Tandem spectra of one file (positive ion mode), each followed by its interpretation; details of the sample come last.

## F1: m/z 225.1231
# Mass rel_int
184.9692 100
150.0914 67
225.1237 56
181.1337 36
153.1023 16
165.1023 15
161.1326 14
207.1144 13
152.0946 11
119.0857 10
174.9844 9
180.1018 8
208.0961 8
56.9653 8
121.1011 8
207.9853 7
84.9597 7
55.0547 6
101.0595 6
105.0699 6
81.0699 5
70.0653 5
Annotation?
Fragment formulas: 181.1337 C10H17N2O+, 153.1023 C8H13N2O+, 150.0914 C9H12NO+. Best ion formula, uncertain: C11H17N2O3+. RT 2.8 min.

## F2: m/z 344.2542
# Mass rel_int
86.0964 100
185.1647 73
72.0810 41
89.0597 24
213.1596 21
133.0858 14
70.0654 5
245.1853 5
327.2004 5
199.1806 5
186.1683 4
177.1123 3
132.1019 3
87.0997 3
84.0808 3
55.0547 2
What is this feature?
Main product ions: 185.1647 C10H21N2O+, 86.0964 C5H12N+. [M+H]+ of C17H33N3O4; a weak lead is Val-Leu-Ile, CCC(C)C(NC(=O)C(CC(C)C)NC(=O)C(N)C(C)C)C(=O)O or something close to it. Likely class: Polypeptides. Confidence 0.52. RT 2.9 min.
Possible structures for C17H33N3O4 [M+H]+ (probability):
0.06 Val-Ile-Ile, CCC(C)C(NC(=O)C(NC(=O)C(N)C(C)C)C(C)CC)C(=O)O
0.04 Val-Ile-Leu, CCC(C)C(NC(=O)C(N)C(C)C)C(=O)NC(CC(C)C)C(=O)O
0.03 Val-Leu-Ile, CCC(C)C(NC(=O)C(CC(C)C)NC(=O)C(N)C(C)C)C(=O)O
0.87 other

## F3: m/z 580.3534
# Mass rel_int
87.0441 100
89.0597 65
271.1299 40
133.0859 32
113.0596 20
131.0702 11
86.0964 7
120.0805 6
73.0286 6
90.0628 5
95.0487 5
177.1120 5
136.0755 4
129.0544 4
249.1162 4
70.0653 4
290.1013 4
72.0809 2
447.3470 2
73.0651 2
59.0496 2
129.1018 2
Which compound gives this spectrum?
Fragment formulas: 113.0596 C6H9O2+, 89.0597 C4H9O2+, 87.0441 C4H7O2+. Best ion formula, uncertain: C24H54NO14+. Likely class: Organooxygen compounds. Confidence 0.66. RT 2.8 min.
Possible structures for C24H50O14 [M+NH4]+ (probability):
0.20 OCCOCCOCCOCCOCCOCCOCCOCCOCCOCCOCCOCCOO
0.04 OCCOCCOCCOCCOCCOCCOOCCOCCOCCOCCOCCOCCO
0.76 other

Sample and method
Sample origin: Homo sapiens
MS platform: Q Exactive
Study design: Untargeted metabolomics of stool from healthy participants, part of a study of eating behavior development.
This injection: material: stool; method: C18 RP-UHPLC, Q Exactive, positive mode; extract: ethanol-water (9:1); clinical group: healthy
Project: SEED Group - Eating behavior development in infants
